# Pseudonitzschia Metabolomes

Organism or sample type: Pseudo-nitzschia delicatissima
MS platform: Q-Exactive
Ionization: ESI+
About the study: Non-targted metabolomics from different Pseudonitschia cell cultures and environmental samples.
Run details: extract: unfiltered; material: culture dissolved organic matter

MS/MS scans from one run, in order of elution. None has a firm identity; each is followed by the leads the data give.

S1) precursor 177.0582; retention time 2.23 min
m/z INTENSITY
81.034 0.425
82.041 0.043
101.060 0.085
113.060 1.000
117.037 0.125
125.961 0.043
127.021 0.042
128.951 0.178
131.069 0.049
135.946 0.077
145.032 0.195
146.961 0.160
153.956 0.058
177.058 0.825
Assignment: Neutral losses: CH4O to 145.032, C2H4O2 to 117.037. Candidate ion formulas, none certain: C7H13O3S+ 0.51. Assuming C7H13O3S+: fragment formulas: 145.032 C6H9O2S+, 127.021 C6H7OS+, 117.037 C5H9OS+, 113.060 C6H9O2+, 101.060 C5H9O2+, 81.034 C5H5O+. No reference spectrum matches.

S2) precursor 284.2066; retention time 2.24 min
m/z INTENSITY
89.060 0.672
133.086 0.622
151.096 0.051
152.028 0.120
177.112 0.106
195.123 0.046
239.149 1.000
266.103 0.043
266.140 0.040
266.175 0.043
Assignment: Tentatively 3,6,9,12,15-Pentaoxaheptadecan-1-ol, CCOCCOCCOCCOCCOCCO (C12H26O6, [M+NH4]+). Class: Organooxygen compounds.
Possible structures for C12H26O6 [M+NH4]+ (probability): 53% 3,6,9,12,15-Pentaoxaheptadecan-1-ol, CCOCCOCCOCCOCCOCCO | 47% not listed
Fragment ions: 89.060 C4H9O2+ | 133.086 C6H13O3+ | 151.096 C6H15O4+ | 195.123 C8H19O5+ loss of C4H11NO | 239.149 C10H23O6+ loss of C2H7N

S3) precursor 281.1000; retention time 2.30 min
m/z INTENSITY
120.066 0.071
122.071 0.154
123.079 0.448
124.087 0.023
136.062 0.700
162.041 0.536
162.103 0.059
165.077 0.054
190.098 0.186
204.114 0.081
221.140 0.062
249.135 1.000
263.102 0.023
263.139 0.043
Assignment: C10H13N6O4+; most likely C10H12N6O4 as [M+H]+. No structure assigned.
Possible structures for C10H12N6O4 [M+H]+ (probability): 47% 3-hydroxy-2-(7H-purin-6-ylcarbamoylamino)butanoic acid, CC(O)C(NC(=O)Nc1ncnc2nc[nH]c12)C(=O)O | 53% not listed
Fragment ions: 120.066 C4H10NO3+ | 122.071 C6H8N3+ | 123.079 C6H9N3+• | 136.062 C5H6N5+ | 162.041 C6H4N5O+ | 162.103 C9H12N3+ | 165.077 C7H9N4O+

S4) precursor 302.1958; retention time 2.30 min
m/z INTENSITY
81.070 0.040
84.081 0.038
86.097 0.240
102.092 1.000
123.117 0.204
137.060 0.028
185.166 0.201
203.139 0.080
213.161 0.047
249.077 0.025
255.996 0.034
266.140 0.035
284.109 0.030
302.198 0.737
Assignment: Best ion formula, uncertain: C15H28NO5+.
Possible structures for C15H27NO5 [M+H]+ (probability): 17% CC1(C)CC(OC(=O)CCC(=O)O)CC(C)(C)N1CCO | 5% CCON1C(C)(C)CC(OC(=O)CCC(=O)O)CC1(C)C | 78% not listed
Fragment ions: 81.070 C6H9+ | 86.097 C5H12N+ | 102.092 C5H12NO+ | 123.117 C9H15+ | 302.198 C15H28NO5+ (precursor)

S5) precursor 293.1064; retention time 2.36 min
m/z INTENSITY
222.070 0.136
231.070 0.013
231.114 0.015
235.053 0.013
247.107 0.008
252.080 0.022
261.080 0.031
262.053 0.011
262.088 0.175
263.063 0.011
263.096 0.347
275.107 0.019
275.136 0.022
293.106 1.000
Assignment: Neutral losses: CH2O to 263.096. Candidate ion formulas, none certain: C13H17N4O2S+ 0.60. The first would be C13H16N4O2S as [M+H]+. Assuming C13H17N4O2S+: main product ions: 263.096 C12H15N4OS+, 261.080 C12H13N4OS+, 252.080 C11H14N3O2S+, 231.114 C13H15N2O2+, 222.070 C10H12N3OS+. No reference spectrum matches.

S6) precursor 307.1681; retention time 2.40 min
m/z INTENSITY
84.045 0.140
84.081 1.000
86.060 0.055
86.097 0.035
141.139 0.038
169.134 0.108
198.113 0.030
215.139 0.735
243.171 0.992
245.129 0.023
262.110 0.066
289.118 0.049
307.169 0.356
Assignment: Low-mass fragments fit 169.134 C9H17N2O+, 86.060 C4H8NO+, 84.081 C5H10N+, 84.045 C4H6NO+. Commonly read as 84.081 (lysine or pipecolate immonium), though other structures fit. Candidate ion formulas, none certain: C13H27N2O4S+ 0.39. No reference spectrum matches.

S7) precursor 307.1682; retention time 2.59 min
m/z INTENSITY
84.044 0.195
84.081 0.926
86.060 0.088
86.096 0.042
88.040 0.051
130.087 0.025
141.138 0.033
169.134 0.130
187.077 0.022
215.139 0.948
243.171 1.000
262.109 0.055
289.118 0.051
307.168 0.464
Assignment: Low-mass fragments fit 169.134 C9H17N2O+, 88.040 C3H6NO2+, 86.060 C4H8NO+, 84.081 C5H10N+, 84.044 C4H6NO+. Commonly read as 84.081 (lysine or pipecolate immonium), 84.044 (glutamate or glutamine fragment), though other structures fit. Candidate ion formulas, none certain: C13H27N2O4S+ 0.44. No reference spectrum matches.

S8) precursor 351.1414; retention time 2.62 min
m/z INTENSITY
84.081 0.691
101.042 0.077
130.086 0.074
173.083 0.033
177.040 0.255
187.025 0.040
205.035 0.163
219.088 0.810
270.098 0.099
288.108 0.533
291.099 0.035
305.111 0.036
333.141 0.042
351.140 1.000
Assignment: C14H27N2O4S2+; most likely C14H26N2O4S2 as [M+H]+. No structure assigned.
Fragment ions: 84.081 C5H10N+ | 101.042 C5H9S+ | 130.086 C6H12NO2+ | 177.040 C7H13OS2+ | 187.025 C8H11OS2+ | 205.035 C8H13O2S2+ | 219.088 C10H19OS2+ | 270.098 C13H20NOS2+ loss of CH7NO3 | 288.108 C13H22NO2S2+ loss of CH5NO2 | 351.140 C14H27N2O4S2+ (precursor)

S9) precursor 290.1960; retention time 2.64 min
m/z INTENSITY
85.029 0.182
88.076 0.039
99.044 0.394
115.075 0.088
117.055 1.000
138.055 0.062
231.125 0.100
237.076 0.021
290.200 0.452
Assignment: Best ion formula, uncertain: C14H28NO5+.
Fragment ions: 85.029 C4H5O2+ | 99.044 C5H7O2+ | 115.075 C6H11O2+ | 117.055 C5H9O3+ | 138.055 C7H8NO2+ | 290.200 C14H28NO5+ (precursor)

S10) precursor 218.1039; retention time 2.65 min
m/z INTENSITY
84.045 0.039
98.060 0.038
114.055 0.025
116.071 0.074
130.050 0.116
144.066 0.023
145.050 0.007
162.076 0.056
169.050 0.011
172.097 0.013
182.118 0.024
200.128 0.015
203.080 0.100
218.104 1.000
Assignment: Low-mass fragments fit 172.097 C8H14NO3+, 162.076 C6H12NO4+, 145.050 C6H9O4+, 144.066 C6H10NO3+, 130.050 C5H8NO3+, 116.071 C5H10NO2+, 114.055 C5H8NO2+, 98.060 C5H8NO+, 84.045 C4H6NO+. Commonly read as 84.045 (glutamate or glutamine fragment), though other structures fit. No formula scored well. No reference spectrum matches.

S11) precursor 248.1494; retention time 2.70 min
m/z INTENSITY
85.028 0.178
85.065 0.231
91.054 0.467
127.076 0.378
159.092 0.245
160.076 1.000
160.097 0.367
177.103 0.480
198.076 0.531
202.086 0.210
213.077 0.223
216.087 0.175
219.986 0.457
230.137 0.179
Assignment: Best ion formula, uncertain: C11H22NO5+.
Fragment ions: 85.028 C4H5O2+ | 85.065 C5H9O+ | 91.054 C7H7+ | 127.076 C7H11O2+ | 160.076 C10H10NO+ loss of CH12O4 | 160.097 C7H14NO3+ loss of C4H8O2

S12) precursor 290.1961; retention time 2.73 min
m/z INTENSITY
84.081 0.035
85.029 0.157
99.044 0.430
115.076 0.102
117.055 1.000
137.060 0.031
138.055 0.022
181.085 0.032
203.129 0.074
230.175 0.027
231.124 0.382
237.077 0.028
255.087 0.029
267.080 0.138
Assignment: Low-mass fragments fit 117.055 C5H9O3+, 115.076 C6H11O2+, 99.044 C5H7O2+, 85.029 C4H5O2+. No formula scored well. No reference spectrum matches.

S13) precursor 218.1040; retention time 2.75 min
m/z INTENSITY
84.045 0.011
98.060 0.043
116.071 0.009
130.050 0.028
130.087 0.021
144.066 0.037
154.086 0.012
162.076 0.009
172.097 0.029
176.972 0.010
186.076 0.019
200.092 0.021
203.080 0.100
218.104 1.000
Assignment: Best ion formula, uncertain: C10H12N5O+.

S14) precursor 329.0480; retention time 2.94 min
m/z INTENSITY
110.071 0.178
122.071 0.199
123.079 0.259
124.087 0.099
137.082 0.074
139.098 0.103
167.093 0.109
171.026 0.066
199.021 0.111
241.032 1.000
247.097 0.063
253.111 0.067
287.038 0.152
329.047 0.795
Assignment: C11H14NaO10+; most likely C11H14O10 as [M+Na]+. No structure assigned. This ion alone may not settle the call.
Fragment ions: 171.026 C5H8NaO5+ | 199.021 C6H8NaO6+ | 241.032 C8H10NaO7+ loss of C3H4O3 | 287.038 C9H12NaO9+ loss of C2H2O | 329.047 C11H14NaO10+ (precursor)

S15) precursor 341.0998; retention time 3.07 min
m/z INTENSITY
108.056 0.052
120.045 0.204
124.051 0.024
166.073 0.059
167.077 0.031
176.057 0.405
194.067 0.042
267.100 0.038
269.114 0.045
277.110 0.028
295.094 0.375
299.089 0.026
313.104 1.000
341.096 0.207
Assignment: Tentatively Nc1nc2ncc(CN(C=O)c3ccc(C(=O)O)cc3)nc2c(=O)[nH]1 (C15H12N6O4, [M+H]+).
Possible structures for C15H12N6O4 [M+H]+ (probability): 55% Nc1nc2ncc(CN(C=O)c3ccc(C(=O)O)cc3)nc2c(=O)[nH]1 | 5% Nc1nc2ncc(CNc3ccc(C(=O)C(=O)O)cc3)nc2c(=O)[nH]1 | 40% not listed
Fragment ions: 108.056 C5H6N3+ | 120.045 C7H6NO+ | 166.073 C6H8N5O+ | 176.057 C7H6N5O+ | 194.067 C7H8N5O2+ | 269.114 C13H13N6O+ loss of C2O3 | 295.094 C14H11N6O2+ loss of CH2O2 | 313.104 C14H13N6O3+ loss of CO | 341.096 C15H13N6O4+ (precursor)

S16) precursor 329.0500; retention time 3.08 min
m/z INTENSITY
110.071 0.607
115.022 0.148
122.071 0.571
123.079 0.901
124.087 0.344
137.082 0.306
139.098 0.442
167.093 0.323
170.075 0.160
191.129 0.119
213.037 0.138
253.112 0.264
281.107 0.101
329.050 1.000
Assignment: Low-mass fragments fit 124.087 C6H10N3+, 122.071 C6H8N3+, 110.071 C5H8N3+. Commonly read as 110.071 (histidine immonium), though other structures fit. No formula scored well. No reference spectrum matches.

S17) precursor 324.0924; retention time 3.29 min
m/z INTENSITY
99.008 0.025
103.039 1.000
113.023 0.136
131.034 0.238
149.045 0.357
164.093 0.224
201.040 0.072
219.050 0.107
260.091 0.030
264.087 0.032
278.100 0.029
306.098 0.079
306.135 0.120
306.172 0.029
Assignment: C11H18NO10+; most likely C11H14O10 as [M+NH4]+. No structure assigned. Class: Carboxylic acids and derivatives. A better scan would help confirm this.
Possible structures for C11H14O10 [M+NH4]+ (probability): 4% COC(=O)CC(OC(=O)CC(OC(C)=O)C(=O)O)C(=O)O (in silico) | 4% COC(=O)C(CC(=O)O)OC(=O)CC(OC(C)=O)C(=O)O (in silico) | 4% COC(=O)CC(OC(=O)C(CC(=O)O)OC(C)=O)C(=O)O (in silico) | 88% not listed
Fragment ions: 103.039 C4H7O3+ | 113.023 C5H5O3+ | 131.034 C5H7O4+ | 149.045 C5H9O5+ | 201.040 C8H9O6+ | 219.050 C8H11O7+

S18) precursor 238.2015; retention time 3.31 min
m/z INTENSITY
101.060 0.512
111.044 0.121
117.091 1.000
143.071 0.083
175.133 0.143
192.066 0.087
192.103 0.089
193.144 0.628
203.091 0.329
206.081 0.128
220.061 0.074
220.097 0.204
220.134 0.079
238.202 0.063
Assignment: C11H28NO4+; most likely C11H24O4 as [M+NH4]+. No structure assigned.
Fragment ions: 101.060 C5H9O2+ | 117.091 C6H13O2+ | 175.133 C9H19O3+ loss of C2H9NO | 193.144 C9H21O4+ loss of C2H7N | 238.202 C11H28NO4+ (precursor)

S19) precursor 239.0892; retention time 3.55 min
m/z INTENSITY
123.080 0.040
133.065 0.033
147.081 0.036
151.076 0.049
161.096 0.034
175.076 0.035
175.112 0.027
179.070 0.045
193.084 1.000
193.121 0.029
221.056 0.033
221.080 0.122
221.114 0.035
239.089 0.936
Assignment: C10H16NaO5+; most likely C10H16O5 as [M+Na]+. No structure assigned.
Fragment ions: 151.076 C9H11O2+ loss of CH5NaO3 | 179.070 C10H11O3+ loss of H5NaO2 | 193.084 C9H14NaO3+ loss of CH2O2 | 221.080 C10H14NaO4+ loss of H2O | 239.089 C10H16NaO5+ (precursor)

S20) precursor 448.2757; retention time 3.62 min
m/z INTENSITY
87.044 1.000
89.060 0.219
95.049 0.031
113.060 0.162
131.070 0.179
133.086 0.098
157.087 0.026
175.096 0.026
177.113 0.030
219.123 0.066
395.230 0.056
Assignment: Best ion formula, uncertain: C18H42NO11+.
Fragment ions: 87.044 C4H7O2+ | 89.060 C4H9O2+ | 113.060 C6H9O2+ | 131.070 C6H11O3+ | 133.086 C6H13O3+ | 219.123 C10H19O5+

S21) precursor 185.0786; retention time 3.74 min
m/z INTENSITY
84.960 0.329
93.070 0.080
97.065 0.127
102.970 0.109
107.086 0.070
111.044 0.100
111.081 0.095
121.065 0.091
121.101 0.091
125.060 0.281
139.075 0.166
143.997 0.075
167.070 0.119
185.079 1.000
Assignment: Ion formula C7H14NaO4+; adduct and structure open. This ion alone may not settle the call.

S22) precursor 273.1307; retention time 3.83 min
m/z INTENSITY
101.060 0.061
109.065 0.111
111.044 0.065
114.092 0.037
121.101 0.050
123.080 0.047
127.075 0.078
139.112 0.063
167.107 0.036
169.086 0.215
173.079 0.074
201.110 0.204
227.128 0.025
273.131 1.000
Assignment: Best ion formula, uncertain: C11H22NaO6+. Class: Carboxylic acids and derivatives. A better scan would help confirm this.
Fragment ions: 101.060 C5H9O2+ | 109.065 C7H9O+ | 111.044 C6H7O2+ | 121.101 C9H13+ | 123.080 C8H11O+ | 127.075 C7H11O2+ | 139.112 C9H15O+ | 167.107 C10H15O2+ | 169.086 C9H13O3+ | 173.079 C6H14NaO4+ | 201.110 C8H18NaO4+ loss of C3H4O2 | 273.131 C11H22NaO6+ (precursor)

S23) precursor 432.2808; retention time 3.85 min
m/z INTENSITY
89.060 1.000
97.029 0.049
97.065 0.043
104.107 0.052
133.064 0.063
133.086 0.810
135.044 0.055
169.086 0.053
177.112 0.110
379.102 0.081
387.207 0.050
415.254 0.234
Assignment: Likely Nonaethylene glycol, OCCOCCOCCOCCOCCOCCOCCOCCOCCO (C18H38O10, [M+NH4]+). Class: Organooxygen compounds.
Possible structures for C18H38O10 [M+NH4]+ (probability): 86% Nonaethylene glycol, OCCOCCOCCOCCOCCOCCOCCOCCOCCO | 14% not listed
Fragment ions: 89.060 C4H9O2+ (*CCOCCO) | 97.029 C5H5O2+ | 97.065 C6H9O+ | 133.086 C6H13O3+ (*CCOCCOCCO) | 135.044 C8H7O2+ | 169.086 C9H13O3+ | 177.112 C8H17O4+ (*CCOCCOCCOCCO) | 415.254 C18H39O10+ loss of NH3

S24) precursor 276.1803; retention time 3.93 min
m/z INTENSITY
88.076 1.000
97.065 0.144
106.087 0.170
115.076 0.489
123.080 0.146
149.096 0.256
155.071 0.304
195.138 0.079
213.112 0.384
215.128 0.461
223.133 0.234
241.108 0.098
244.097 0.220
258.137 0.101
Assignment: Best ion formula, uncertain: C13H26NO5+. A better scan would help confirm this.
Fragment ions: 97.065 C6H9O+ | 115.076 C6H11O2+ | 123.080 C8H11O+ | 149.096 C10H13O+ | 195.138 C12H19O2+ loss of CH7NO3 | 213.112 C11H17O4+ loss of C2H9NO | 215.128 C11H19O4+ loss of C2H7NO | 223.133 C13H19O3+ loss of 2 H2O + NH3

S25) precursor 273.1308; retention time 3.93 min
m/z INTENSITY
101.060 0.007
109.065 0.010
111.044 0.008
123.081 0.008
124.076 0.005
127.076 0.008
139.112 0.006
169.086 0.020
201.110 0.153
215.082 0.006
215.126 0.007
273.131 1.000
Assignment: C11H22NaO6+; most likely C11H22O6 as [M+Na]+. No structure assigned. Class: Carboxylic acids and derivatives.
Fragment ions: 101.060 C5H9O2+ | 109.065 C7H9O+ | 111.044 C6H7O2+ | 123.081 C8H11O+ | 127.076 C7H11O2+ | 169.086 C9H13O3+ | 201.110 C8H18NaO4+ loss of C3H4O2 | 215.126 C9H20NaO4+ loss of C2H2O2 | 273.131 C11H22NaO6+ (precursor)

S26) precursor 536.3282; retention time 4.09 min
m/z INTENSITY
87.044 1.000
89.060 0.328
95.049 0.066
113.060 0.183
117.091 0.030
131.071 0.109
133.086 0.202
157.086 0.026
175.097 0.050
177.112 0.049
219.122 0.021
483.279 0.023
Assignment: C22H50NO13+; most likely C22H46O13 as [M+NH4]+. No structure assigned. Class: Organooxygen compounds.
Fragment ions: 87.044 C4H7O2+ | 89.060 C4H9O2+ | 95.049 C6H7O+ | 113.060 C6H9O2+ | 131.071 C6H11O3+ | 133.086 C6H13O3+ | 175.097 C8H15O4+ | 177.112 C8H17O4+

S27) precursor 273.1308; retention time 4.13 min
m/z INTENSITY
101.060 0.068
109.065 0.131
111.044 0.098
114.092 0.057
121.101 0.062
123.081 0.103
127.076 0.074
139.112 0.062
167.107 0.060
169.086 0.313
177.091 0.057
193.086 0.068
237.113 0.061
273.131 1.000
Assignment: Best ion formula, uncertain: C11H22NaO6+. A better scan would help confirm this.
Fragment ions: 101.060 C5H9O2+ | 109.065 C7H9O+ | 111.044 C6H7O2+ | 121.101 C9H13+ | 123.081 C8H11O+ | 127.076 C7H11O2+ | 139.112 C9H15O+ | 167.107 C10H15O2+ | 169.086 C9H13O3+ | 177.091 C11H13O2+ loss of H9NaO4 | 273.131 C11H22NaO6+ (precursor)

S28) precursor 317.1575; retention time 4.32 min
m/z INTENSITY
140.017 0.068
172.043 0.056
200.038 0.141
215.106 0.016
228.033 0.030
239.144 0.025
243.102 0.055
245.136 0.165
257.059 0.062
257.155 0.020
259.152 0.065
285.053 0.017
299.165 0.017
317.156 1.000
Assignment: Ion formula C13H26NaO7+; adduct and structure open. A better scan would help confirm this.

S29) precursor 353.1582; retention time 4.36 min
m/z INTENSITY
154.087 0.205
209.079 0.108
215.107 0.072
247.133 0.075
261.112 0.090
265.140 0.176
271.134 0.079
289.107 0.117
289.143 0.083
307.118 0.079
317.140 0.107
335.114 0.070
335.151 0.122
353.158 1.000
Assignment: Neutral losses: C2H6O to 307.118, CH2O2 + H2O to 289.143. Low-mass fragments fit 154.087 C8H12NO2+. No formula scored well. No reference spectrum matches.
